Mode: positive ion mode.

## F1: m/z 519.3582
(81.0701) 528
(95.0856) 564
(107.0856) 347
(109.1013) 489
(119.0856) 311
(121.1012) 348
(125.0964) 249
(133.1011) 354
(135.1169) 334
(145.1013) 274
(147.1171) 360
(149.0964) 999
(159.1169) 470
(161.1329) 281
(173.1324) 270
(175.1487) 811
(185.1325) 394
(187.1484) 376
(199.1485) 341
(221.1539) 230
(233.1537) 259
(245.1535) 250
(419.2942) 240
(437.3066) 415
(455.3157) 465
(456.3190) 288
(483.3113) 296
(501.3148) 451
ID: Fragments with one fitting formula: 173.1324 C13H17+, 161.1329 C12H17+, 159.1169 C12H15+, 147.1171 C11H15+, 145.1013 C11H13+, 135.1169 C10H15+, 133.1011 C10H13+, 121.1012 C9H13+, 119.0856 C9H11+, 109.1013 C8H13+, 107.0856 C8H11+, 95.0856 C7H11+, 81.0701 C6H9+. Tentative formulas, best first: C33H47N2O3+, score 0.15. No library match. RT 282 s.

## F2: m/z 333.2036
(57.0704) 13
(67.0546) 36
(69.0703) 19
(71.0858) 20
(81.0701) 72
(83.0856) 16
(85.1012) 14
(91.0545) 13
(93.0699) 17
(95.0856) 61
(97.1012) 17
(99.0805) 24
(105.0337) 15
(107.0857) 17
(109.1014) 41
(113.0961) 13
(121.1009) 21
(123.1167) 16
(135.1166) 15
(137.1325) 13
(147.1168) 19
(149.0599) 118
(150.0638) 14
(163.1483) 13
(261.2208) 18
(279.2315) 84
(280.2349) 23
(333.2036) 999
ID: Ion formula probably C18H30NaO4+. RT 285 s.
Fragment ions: 57.0704 C4H9+; 67.0546 C5H7+; 69.0703 C5H9+; 71.0858 C5H11+; 81.0701 C6H9+; 83.0856 C6H11+; 85.1012 C6H13+; 91.0545 C7H7+; 93.0699 C7H9+; 95.0856 C7H11+; 97.1012 C7H13+; 99.0805 C6H11O+; 105.0337 C7H5O+; 107.0857 C8H11+; 109.1014 C8H13+; 113.0961 C7H13O+; 121.1009 C9H13+; 123.1167 C9H15+; 135.1166 C10H15+; 137.1325 C10H17+; 147.1168 C11H15+; 149.0599 C9H9O2+; 163.1483 C12H19+; 333.2036 C18H30NaO4+ precursor

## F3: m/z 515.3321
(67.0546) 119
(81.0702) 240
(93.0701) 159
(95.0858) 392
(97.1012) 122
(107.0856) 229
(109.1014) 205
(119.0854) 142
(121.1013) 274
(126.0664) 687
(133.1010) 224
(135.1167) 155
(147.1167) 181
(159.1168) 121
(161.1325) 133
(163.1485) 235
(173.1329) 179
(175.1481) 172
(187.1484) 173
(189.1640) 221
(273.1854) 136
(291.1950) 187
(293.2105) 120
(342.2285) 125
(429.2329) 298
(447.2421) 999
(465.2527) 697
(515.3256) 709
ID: Fragments with one fitting formula: 173.1329 C13H17+, 163.1485 C12H19+, 161.1325 C12H17+, 159.1168 C12H15+, 147.1167 C11H15+, 135.1167 C10H15+, 133.1010 C10H13+, 121.1013 C9H13+, 119.0854 C9H11+, 109.1014 C8H13+, 107.0856 C8H11+, 97.1012 C7H13+, 95.0858 C7H11+, 93.0701 C7H9+, 81.0702 C6H9+, 67.0546 C5H7+. No confident formula. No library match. RT 285 s.

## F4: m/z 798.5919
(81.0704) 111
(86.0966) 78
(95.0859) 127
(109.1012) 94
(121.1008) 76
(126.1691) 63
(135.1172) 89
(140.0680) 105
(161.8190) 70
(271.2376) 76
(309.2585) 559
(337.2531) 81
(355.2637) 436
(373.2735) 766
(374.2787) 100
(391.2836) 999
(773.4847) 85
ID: [2M+NH4]+ of C24H38O4; a weak lead is 12-Ketolithocholic acid, CC(CCC(=O)O)C1CCC2C3CCC4CC(O)CCC4(C)C3CC(=O)C12C or something close to it. Another ion of the same compound would help confirm this. RT 287 s.
Fragment ions: 81.0704 C6H9+; 86.0966 C5H12N+; 95.0859 C7H11+; 109.1012 C8H13+; 121.1008 C9H13+; 135.1172 C10H15+; 309.2585 C23H33+; 337.2531 C24H33O+; 355.2637 C24H35O2+; 373.2735 C24H37O3+; 391.2836 C24H39O4+

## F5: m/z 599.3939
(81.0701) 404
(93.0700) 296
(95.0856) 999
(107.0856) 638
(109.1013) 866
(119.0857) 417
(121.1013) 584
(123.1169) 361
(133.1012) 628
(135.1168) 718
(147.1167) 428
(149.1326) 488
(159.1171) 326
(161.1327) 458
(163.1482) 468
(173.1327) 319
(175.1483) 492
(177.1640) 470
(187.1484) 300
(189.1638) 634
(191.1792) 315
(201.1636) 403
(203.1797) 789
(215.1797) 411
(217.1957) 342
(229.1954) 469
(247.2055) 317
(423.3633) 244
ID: [M+H-2H2O]+ of C36H58O9; a weak lead is soyasapogenol B 3-O-beta-glucuronide, CC1(C)CC(O)C2(C)CCC3(C)C(=CCC4C5(C)CCC(OC6OC(C(=O)O)C(O)C(O)C6O)C(C)(CO)C5CCC43C)C2C1 or something close to it. RT 287 s.
Fragment ions: 81.0701 C6H9+; 93.0700 C7H9+; 95.0856 C7H11+; 107.0856 C8H11+; 109.1013 C8H13+; 119.0857 C9H11+; 121.1013 C9H13+; 123.1169 C9H15+; 133.1012 C10H13+; 135.1168 C10H15+; 147.1167 C11H15+; 149.1326 C11H17+; 159.1171 C12H15+; 161.1327 C12H17+; 163.1482 C12H19+; 173.1327 C13H17+; 175.1483 C13H19+; 177.1640 C13H21+; 187.1484 C14H19+; 189.1638 C14H21+; 191.1792 C14H23+; 201.1636 C15H21+; 203.1797 C15H23+; 215.1797 C16H23+; 217.1957 C16H25+; 229.1954 C17H25+; 247.2055 C17H27O+; 423.3633 C30H47O+
Possible structures for C36H58O9 [M+H-2H2O]+ (probability): soyasapogenol B 3-O-beta-glucuronide, CC1(C)CC(O)C2(C)CCC3(C)C(=CCC4C5(C)CCC(OC6OC(C(=O)O)C(O)C(O)C6O)C(C)(CO)C5CCC43C)C2C1 0.24; not listed 0.76

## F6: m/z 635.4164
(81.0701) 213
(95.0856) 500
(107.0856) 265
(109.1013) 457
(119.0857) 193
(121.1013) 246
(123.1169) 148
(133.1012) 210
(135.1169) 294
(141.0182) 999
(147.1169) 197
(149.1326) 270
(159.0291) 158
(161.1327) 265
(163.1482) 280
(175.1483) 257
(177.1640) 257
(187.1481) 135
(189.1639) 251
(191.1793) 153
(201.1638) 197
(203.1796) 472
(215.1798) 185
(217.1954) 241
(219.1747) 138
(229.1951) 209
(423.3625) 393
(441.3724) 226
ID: Likely formula C36H58O9 ([M+H]+, ion C36H59O9+). RT 287 s.
Fragment ions: 81.0701 C6H9+; 95.0856 C7H11+; 107.0856 C8H11+; 109.1013 C8H13+; 119.0857 C9H11+; 121.1013 C9H13+; 123.1169 C9H15+; 133.1012 C10H13+; 135.1169 C10H15+; 141.0182 C6H5O4+; 147.1169 C11H15+; 149.1326 C11H17+; 159.0291 C6H7O5+; 161.1327 C12H17+; 163.1482 C12H19+; 175.1483 C13H19+; 177.1640 C13H21+; 187.1481 C14H19+; 189.1639 C14H21+; 191.1793 C14H23+; 201.1638 C15H21+; 203.1796 C15H23+; 215.1798 C16H23+; 217.1954 C16H25+; 219.1747 C15H23O+; 229.1951 C17H25+; 423.3625 C30H47O+; 441.3724 C30H49O2+
Possible structures for C36H58O9 [M+H]+ (probability): soyasapogenol B 3-O-beta-glucuronide, CC1(C)CC(O)C2(C)CCC3(C)C(=CCC4C5(C)CCC(OC6OC(C(=O)O)C(O)C(O)C6O)C(C)(CO)C5CCC43C)C2C1 0.17; not listed 0.83

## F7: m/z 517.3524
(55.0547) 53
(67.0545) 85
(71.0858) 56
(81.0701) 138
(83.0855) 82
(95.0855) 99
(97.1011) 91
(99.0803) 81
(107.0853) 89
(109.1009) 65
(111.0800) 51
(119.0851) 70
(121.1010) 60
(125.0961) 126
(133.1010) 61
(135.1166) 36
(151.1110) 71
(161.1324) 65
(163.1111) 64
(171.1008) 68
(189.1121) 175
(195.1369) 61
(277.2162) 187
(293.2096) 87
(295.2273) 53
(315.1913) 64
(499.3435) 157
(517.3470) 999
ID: Ion formula probably C29H50NaO6+. A better scan would help confirm this. RT 288 s.
Fragment ions: 55.0547 C4H7+; 67.0545 C5H7+; 71.0858 C5H11+; 81.0701 C6H9+; 83.0855 C6H11+; 95.0855 C7H11+; 97.1011 C7H13+; 99.0803 C6H11O+; 107.0853 C8H11+; 109.1009 C8H13+; 111.0800 C7H11O+; 119.0851 C9H11+; 121.1010 C9H13+; 125.0961 C8H13O+; 133.1010 C10H13+; 135.1166 C10H15+; 151.1110 C10H15O+; 161.1324 C12H17+; 163.1111 C11H15O+; 171.1008 C9H15O3+; 189.1121 C9H17O4+; 195.1369 C10H20NaO2+; 277.2162 C18H29O2+; 293.2096 C16H30NaO3+; 295.2273 C18H31O3+; 517.3470 C29H50NaO6+ precursor

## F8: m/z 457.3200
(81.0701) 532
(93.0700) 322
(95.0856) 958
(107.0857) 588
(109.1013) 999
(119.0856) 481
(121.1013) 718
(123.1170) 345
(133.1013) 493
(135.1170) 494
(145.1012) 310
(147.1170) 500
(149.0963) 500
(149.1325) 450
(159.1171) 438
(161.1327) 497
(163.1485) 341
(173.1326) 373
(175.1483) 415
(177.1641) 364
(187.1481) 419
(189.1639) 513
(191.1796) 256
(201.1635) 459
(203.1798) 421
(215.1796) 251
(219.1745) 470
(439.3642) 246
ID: Fragments with one fitting formula: 173.1326 C13H17+, 163.1485 C12H19+, 161.1327 C12H17+, 159.1171 C12H15+, 149.1325 C11H17+, 147.1170 C11H15+, 145.1012 C11H13+, 135.1170 C10H15+, 133.1013 C10H13+, 123.1170 C9H15+, 121.1013 C9H13+, 119.0856 C9H11+, 109.1013 C8H13+, 107.0857 C8H11+, 95.0856 C7H11+, 93.0700 C7H9+, 81.0701 C6H9+. Tentative formulas, best first: C31H41N2O+, score 0.10. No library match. RT 289 s.

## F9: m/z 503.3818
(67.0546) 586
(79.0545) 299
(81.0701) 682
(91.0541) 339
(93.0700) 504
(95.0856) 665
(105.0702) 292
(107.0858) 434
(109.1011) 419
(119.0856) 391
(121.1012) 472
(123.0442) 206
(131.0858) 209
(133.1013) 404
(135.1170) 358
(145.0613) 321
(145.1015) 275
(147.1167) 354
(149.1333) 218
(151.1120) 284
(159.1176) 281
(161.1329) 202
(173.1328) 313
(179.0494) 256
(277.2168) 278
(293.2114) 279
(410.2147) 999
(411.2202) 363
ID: Fragments with one fitting formula: 173.1328 C13H17+, 161.1329 C12H17+, 159.1176 C12H15+, 149.1333 C11H17+, 147.1167 C11H15+, 145.1015 C11H13+, 135.1170 C10H15+, 133.1013 C10H13+, 131.0858 C10H11+, 121.1012 C9H13+, 119.0856 C9H11+, 109.1011 C8H13+, 107.0858 C8H11+, 105.0702 C8H9+, 95.0856 C7H11+, 93.0700 C7H9+, 91.0541 C7H7+, 81.0701 C6H9+, 79.0545 C6H7+, 67.0546 C5H7+. No confident formula. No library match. RT 289 s.

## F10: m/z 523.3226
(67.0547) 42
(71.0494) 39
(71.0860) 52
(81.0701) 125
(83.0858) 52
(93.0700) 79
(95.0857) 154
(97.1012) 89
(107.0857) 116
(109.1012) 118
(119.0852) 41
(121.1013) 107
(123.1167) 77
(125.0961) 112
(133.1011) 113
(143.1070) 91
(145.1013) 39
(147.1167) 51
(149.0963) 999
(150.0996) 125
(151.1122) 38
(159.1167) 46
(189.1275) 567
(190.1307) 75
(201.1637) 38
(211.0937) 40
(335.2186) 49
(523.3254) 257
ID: Likely formula C27H48O8 ([M+Na]+, ion C27H48NaO8+). A better scan would help confirm this. RT 289 s.
Fragment ions: 67.0547 C5H7+; 71.0860 C5H11+; 81.0701 C6H9+; 83.0858 C6H11+; 93.0700 C7H9+; 95.0857 C7H11+; 97.1012 C7H13+; 107.0857 C8H11+; 109.1012 C8H13+; 119.0852 C9H11+; 121.1013 C9H13+; 123.1167 C9H15+; 125.0961 C8H13O+; 133.1011 C10H13+; 143.1070 C8H15O2+; 147.1167 C11H15+; 149.0963 C10H13O+; 159.1167 C12H15+; 189.1275 C13H17O+; 335.2186 C18H32NaO4+; 523.3254 C27H48NaO8+ precursor

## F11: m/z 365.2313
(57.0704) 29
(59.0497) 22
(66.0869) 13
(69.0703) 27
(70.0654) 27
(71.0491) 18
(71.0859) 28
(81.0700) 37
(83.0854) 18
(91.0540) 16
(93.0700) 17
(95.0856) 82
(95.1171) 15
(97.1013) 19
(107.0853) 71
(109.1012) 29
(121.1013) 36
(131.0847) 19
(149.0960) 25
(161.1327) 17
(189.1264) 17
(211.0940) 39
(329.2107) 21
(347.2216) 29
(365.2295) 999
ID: Precursor loses H2O to 347.2216, 2 H2O to 329.2107. Fragments with one fitting formula: 161.1327 C12H17+, 121.1013 C9H13+, 109.1012 C8H13+, 107.0853 C8H11+, 97.1013 C7H13+, 95.0856 C7H11+, 93.0700 C7H9+, 91.0540 C7H7+, 83.0854 C6H11+, 81.0700 C6H9+, 71.0859 C5H11+, 70.0654 C4H8N+, 69.0703 C5H9+, 59.0497 C3H7O+, 57.0704 C4H9+. No confident formula. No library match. RT 290 s.

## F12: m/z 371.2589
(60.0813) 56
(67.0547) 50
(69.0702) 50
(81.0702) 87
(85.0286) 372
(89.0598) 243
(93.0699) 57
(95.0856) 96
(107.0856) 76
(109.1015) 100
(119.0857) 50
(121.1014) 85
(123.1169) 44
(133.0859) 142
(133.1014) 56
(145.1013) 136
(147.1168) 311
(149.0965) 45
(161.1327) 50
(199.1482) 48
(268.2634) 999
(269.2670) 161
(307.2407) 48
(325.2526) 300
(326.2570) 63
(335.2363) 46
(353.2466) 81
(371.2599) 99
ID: The ion is C24H35O3+. A better scan would help confirm this. RT 290 s.
Fragment ions: 67.0547 C5H7+; 69.0702 C5H9+; 81.0702 C6H9+; 85.0286 C4H5O2+; 93.0699 C7H9+; 95.0856 C7H11+; 107.0856 C8H11+; 109.1015 C8H13+; 119.0857 C9H11+; 121.1014 C9H13+; 123.1169 C9H15+; 133.1014 C10H13+; 145.1013 C11H13+; 147.1168 C11H15+; 149.0965 C10H13O+; 161.1327 C12H17+; 199.1482 C15H19+; 307.2407 C23H31+ (CH2O2 + H2O lost); 325.2526 C23H33O+ (CH2O2 lost); 335.2363 C24H31O+ (2 H2O lost); 353.2466 C24H33O2+ (H2O lost); 371.2599 C24H35O3+ precursor
Possible structures for C24H36O4 [M+H-H2O]+ (probability): 3,12-Diketocholanic acid, CC(CCC(=O)O)C1CCC2C3CCC4CC(=O)CCC4(C)C3CC(=O)C12C 0.15; not listed 0.85

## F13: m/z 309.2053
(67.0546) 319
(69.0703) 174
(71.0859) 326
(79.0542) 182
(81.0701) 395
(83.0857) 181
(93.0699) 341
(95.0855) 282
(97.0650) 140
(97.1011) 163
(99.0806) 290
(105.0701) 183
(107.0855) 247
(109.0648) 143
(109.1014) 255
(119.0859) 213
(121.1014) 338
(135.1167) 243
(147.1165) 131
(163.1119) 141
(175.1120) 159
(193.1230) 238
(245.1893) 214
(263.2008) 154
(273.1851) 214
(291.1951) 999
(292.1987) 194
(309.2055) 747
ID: A weak lead: FA 18:4;O2, C18H28O4, [M+H]+. RT 291 s.
Fragment ions: 67.0546 C5H7+; 69.0703 C5H9+; 71.0859 C5H11+; 79.0542 C6H7+; 81.0701 C6H9+; 83.0857 C6H11+; 93.0699 C7H9+; 95.0855 C7H11+; 97.0650 C6H9O+; 97.1011 C7H13+; 99.0806 C6H11O+; 105.0701 C8H9+; 107.0855 C8H11+; 109.0648 C7H9O+; 109.1014 C8H13+; 119.0859 C9H11+; 121.1014 C9H13+; 135.1167 C10H15+; 147.1165 C11H15+; 163.1119 C11H15O+; 175.1120 C12H15O+; 193.1230 C12H17O2+; 245.1893 C17H25O+ (CH2O2 + H2O lost); 263.2008 C17H27O2+ (CH2O2 lost); 273.1851 C18H25O2+ (2 H2O lost); 291.1951 C18H27O3+ (H2O lost); 309.2055 C18H29O4+ precursor

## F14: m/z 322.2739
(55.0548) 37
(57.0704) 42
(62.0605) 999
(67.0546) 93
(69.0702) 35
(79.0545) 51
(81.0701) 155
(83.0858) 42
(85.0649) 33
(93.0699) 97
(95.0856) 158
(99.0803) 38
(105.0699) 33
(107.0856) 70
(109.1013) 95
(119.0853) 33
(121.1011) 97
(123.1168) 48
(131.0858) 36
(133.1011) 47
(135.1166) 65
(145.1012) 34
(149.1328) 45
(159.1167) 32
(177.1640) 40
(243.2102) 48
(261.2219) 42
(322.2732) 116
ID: A weak lead: NAE 18:3, C20H35NO2, [M+H]+. RT 291 s.
Fragment ions: 57.0704 C4H9+; 62.0605 C2H8NO+; 67.0546 C5H7+; 79.0545 C6H7+; 81.0701 C6H9+; 83.0858 C6H11+; 93.0699 C7H9+; 95.0856 C7H11+; 107.0856 C8H11+; 109.1013 C8H13+; 121.1011 C9H13+; 123.1168 C9H15+; 133.1011 C10H13+; 135.1166 C10H15+; 149.1328 C11H17+; 177.1640 C13H21+; 243.2102 C18H27+ (C2H9NO2 lost); 261.2219 C18H29O+ (C2H7NO lost); 322.2732 C20H36NO2+ precursor

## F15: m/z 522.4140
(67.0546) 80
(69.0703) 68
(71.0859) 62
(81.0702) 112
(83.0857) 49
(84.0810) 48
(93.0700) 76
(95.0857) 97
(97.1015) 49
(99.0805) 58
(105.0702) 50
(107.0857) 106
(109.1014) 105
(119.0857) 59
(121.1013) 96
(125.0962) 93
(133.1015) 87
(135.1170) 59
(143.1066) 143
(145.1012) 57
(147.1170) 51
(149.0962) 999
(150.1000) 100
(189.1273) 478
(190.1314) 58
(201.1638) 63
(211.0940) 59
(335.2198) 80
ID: Fragments with one fitting formula: 147.1170 C11H15+, 145.1012 C11H13+, 135.1170 C10H15+, 133.1015 C10H13+, 121.1013 C9H13+, 119.0857 C9H11+, 109.1014 C8H13+, 107.0857 C8H11+, 95.0857 C7H11+, 93.0700 C7H9+, 81.0702 C6H9+, 71.0859 C5H11+, 69.0703 C5H9+, 67.0546 C5H7+. No confident formula. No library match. RT 292 s.

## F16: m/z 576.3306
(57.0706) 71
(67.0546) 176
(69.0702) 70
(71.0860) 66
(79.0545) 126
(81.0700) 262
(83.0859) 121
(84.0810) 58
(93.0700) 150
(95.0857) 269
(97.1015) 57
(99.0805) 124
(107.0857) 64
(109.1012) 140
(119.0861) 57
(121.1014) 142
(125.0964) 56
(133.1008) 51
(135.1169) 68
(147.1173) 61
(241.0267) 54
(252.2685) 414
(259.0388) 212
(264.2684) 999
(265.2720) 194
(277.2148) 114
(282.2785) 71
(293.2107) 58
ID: Fragments with one fitting formula: 147.1173 C11H15+, 135.1169 C10H15+, 133.1008 C10H13+, 121.1014 C9H13+, 119.0861 C9H11+, 109.1012 C8H13+, 107.0857 C8H11+, 97.1015 C7H13+, 95.0857 C7H11+, 93.0700 C7H9+, 84.0810 C5H10N+, 83.0859 C6H11+, 81.0700 C6H9+, 79.0545 C6H7+, 71.0860 C5H11+, 69.0702 C5H9+, 67.0546 C5H7+, 57.0706 C4H9+. Tentative formulas, best first: C28H51NO9P+, score 0.26; C35H46NO6+, score 0.10. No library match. RT 292 s.

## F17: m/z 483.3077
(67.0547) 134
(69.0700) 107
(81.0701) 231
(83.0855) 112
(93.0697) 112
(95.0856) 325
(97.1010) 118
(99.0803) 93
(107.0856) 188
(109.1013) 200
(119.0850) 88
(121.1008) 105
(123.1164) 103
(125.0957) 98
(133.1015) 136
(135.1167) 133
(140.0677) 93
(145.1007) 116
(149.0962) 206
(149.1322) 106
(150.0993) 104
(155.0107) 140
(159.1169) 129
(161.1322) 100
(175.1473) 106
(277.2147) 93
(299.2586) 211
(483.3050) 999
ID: Fragments with one fitting formula: 161.1322 C12H17+, 159.1169 C12H15+, 149.1322 C11H17+, 145.1007 C11H13+, 135.1167 C10H15+, 133.1015 C10H13+, 123.1164 C9H15+, 121.1008 C9H13+, 119.0850 C9H11+, 109.1013 C8H13+, 107.0856 C8H11+, 97.1010 C7H13+, 95.0856 C7H11+, 93.0697 C7H9+, 83.0855 C6H11+, 81.0701 C6H9+, 69.0700 C5H9+, 67.0547 C5H7+. Tentative formulas, best first: C23H48O8P+, score 0.43; C25H43N2O7+, score 0.14. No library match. RT 292 s.

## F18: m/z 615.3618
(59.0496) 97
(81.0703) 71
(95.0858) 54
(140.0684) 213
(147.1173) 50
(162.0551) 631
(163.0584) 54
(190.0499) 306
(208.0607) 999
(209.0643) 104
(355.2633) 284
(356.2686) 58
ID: Ion formula probably C34H51N2O8+. Class: Steroids and steroid derivatives. RT 293 s.
Fragment ions: 59.0496 C3H7O+; 81.0703 C6H9+; 95.0858 C7H11+; 147.1173 C11H15+; 162.0551 C9H8NO2+; 190.0499 C10H8NO3+; 208.0607 C10H10NO4+; 355.2633 C24H35O2+

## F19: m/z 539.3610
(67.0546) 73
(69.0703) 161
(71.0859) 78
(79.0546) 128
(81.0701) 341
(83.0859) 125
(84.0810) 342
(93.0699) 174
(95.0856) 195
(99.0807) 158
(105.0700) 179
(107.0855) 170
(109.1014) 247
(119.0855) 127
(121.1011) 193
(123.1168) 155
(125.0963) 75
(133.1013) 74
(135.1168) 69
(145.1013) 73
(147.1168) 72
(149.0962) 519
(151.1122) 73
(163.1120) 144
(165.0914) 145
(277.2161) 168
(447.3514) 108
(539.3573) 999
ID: Fragments with one fitting formula: 151.1122 C10H15O+, 147.1168 C11H15+, 145.1013 C11H13+, 135.1168 C10H15+, 133.1013 C10H13+, 123.1168 C9H15+, 121.1011 C9H13+, 119.0855 C9H11+, 109.1014 C8H13+, 107.0855 C8H11+, 105.0700 C8H9+, 95.0856 C7H11+, 93.0699 C7H9+, 84.0810 C5H10N+, 83.0859 C6H11+, 81.0701 C6H9+, 79.0546 C6H7+, 71.0859 C5H11+, 69.0703 C5H9+, 67.0546 C5H7+. No confident formula. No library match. RT 293 s.

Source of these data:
Source: Mus musculus
Instrument: Q Exactive
Strain: C57BL/6N
Method: C18 UHPLC, Q Exactive, positive mode
Material: feces
Title: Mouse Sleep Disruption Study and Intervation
Tags: Sleep Disruption
Accession: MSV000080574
